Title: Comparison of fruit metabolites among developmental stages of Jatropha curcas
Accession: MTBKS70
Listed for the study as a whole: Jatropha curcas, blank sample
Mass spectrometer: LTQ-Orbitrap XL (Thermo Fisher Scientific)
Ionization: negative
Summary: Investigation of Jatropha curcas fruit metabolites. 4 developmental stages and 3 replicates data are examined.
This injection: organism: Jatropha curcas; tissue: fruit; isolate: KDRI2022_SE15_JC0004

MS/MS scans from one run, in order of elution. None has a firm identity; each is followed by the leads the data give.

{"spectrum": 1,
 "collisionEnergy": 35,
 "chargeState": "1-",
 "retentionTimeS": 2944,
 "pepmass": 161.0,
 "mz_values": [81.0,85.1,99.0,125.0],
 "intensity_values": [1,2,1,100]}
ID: Ion formula probably C6H3Cl2O-. Possibly formed in the source.

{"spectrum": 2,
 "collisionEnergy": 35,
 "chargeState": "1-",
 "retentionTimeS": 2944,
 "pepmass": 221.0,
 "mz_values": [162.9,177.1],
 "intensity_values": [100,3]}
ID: Ion formula probably C8H5Cl2O3-. The selected precursor is its M+2 isotope peak.

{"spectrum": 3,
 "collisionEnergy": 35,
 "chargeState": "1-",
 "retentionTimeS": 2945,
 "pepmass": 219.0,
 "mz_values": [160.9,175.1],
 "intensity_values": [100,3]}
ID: Ion formula probably C8H5Cl2O3-.

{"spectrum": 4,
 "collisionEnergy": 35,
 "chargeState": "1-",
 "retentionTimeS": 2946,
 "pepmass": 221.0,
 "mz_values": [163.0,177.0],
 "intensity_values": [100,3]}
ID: Ion formula probably C8H5Cl2O3-. The selected precursor is its M+2 isotope peak.

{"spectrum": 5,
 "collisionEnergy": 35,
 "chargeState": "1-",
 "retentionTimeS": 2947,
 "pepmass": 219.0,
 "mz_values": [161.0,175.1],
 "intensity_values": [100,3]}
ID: Ion formula C8H5Cl2O3-; adduct and structure open. This scan alone may not settle the call.

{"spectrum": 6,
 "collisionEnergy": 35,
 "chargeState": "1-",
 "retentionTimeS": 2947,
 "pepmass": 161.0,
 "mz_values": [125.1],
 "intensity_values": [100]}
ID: Ion formula probably C6H3Cl2O-. Possibly formed in the source.

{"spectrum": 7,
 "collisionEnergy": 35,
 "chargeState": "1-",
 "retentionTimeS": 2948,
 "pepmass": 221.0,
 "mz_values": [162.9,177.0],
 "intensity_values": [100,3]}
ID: Ion formula C8H5Cl2O3-; adduct and structure open. The selected precursor is its M+2 isotope peak.

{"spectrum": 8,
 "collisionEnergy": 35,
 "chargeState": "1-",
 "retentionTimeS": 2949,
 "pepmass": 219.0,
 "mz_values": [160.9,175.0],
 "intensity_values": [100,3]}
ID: Ion formula C8H5Cl2O3-; adduct and structure open. This scan alone may not settle the call.

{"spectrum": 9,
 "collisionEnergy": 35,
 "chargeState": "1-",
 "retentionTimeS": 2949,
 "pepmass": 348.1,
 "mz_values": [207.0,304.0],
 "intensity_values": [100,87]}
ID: [M-H]- of C16H19N3O4S; a weak lead is Ampicillin, CC1(C)SC2C(NC(=O)C(N)c3ccccc3)C(=O)N2C1C(=O)O or something close to it. This scan alone may not settle the call.
Possible structures for C16H19N3O4S [M-H]- (probability): Ampicillin, CC1(C)SC2C(NC(=O)C(N)c3ccccc3)C(=O)N2C1C(=O)O 0.68; Penicillin T, CC1(C)SC2C(NC(=O)Cc3ccc(N)cc3)C(=O)N2C1C(=O)O 0.03; not listed 0.29

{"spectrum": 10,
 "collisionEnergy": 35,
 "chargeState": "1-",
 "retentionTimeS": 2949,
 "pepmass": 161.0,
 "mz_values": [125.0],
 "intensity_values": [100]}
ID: Ion formula probably C6H3Cl2O-. Possibly formed in the source.

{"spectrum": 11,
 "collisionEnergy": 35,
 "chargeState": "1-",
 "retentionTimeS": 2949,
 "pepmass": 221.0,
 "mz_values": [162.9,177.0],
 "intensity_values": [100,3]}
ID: Ion formula C8H5Cl2O3-; adduct and structure open. The selected precursor is its M+2 isotope peak.

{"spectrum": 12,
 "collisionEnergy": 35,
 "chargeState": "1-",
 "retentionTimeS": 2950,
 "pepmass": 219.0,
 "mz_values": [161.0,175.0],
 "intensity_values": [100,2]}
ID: Ion formula probably C8H5Cl2O3-.

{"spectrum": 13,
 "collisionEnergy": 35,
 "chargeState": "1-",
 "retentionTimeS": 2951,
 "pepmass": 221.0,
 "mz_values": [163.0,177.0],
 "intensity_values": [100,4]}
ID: Ion formula probably C8H5Cl2O3-. The selected precursor is its M+2 isotope peak.

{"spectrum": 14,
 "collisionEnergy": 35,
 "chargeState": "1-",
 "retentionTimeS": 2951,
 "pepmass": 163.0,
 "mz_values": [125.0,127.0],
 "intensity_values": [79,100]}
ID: Likely inorganic or metal-containing ion. This scan alone may not settle the call.

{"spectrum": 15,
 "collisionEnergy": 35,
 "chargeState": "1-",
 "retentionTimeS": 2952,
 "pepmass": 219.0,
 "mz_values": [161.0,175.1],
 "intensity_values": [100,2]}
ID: Ion formula probably C8H5Cl2O3-. This scan alone may not settle the call.

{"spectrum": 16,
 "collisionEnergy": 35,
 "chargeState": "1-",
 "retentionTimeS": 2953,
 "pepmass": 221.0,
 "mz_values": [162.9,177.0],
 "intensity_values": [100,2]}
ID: Ion formula probably C8H5Cl2O3-. The selected precursor is its M+2 isotope peak.

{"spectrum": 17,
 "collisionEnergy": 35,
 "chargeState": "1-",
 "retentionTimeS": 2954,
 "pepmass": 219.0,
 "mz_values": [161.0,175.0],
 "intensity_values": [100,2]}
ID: Ion formula C8H5Cl2O3-; adduct and structure open. This scan alone may not settle the call.

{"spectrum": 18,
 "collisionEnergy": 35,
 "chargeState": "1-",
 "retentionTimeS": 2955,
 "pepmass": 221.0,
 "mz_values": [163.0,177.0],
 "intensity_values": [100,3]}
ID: Ion formula C8H5Cl2O3-; adduct and structure open. The selected precursor is its M+2 isotope peak.

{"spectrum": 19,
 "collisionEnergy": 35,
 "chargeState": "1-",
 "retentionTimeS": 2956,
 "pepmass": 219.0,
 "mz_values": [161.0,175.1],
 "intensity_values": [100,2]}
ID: Ion formula probably C8H5Cl2O3-. This scan alone may not settle the call.

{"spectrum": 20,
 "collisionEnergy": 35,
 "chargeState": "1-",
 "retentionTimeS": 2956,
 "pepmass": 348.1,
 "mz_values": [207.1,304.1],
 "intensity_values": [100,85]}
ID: Ion formula probably C16H18N3O4S-. This scan alone may not settle the call.

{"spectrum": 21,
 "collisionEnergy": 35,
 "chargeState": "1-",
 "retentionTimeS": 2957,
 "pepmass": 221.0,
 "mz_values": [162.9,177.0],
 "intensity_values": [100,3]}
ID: Ion formula probably C8H5Cl2O3-. The selected precursor is its M+2 isotope peak.

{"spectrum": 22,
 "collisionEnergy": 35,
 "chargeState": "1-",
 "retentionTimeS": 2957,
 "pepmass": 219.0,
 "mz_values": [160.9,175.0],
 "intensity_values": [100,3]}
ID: Ion formula probably C8H5Cl2O3-.

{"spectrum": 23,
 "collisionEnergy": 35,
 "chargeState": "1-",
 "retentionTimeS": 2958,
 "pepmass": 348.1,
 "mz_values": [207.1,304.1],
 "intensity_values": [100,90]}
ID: [M-H]- of C16H19N3O4S; a weak lead is Ampicillin, CC1(C)SC2C(NC(=O)C(N)c3ccccc3)C(=O)N2C1C(=O)O or something close to it. This scan alone may not settle the call.
Possible structures for C16H19N3O4S [M-H]- (probability): Ampicillin, CC1(C)SC2C(NC(=O)C(N)c3ccccc3)C(=O)N2C1C(=O)O 0.68; Penicillin T, CC1(C)SC2C(NC(=O)Cc3ccc(N)cc3)C(=O)N2C1C(=O)O 0.03; not listed 0.29

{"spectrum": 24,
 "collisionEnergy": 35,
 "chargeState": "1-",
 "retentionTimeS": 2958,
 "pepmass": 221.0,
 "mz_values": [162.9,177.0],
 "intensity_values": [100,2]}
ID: Ion formula C8H5Cl2O3-; adduct and structure open. The selected precursor is its M+2 isotope peak.

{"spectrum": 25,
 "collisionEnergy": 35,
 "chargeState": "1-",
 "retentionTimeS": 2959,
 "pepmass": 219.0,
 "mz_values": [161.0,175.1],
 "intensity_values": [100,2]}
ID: Ion formula probably C8H5Cl2O3-. This scan alone may not settle the call.
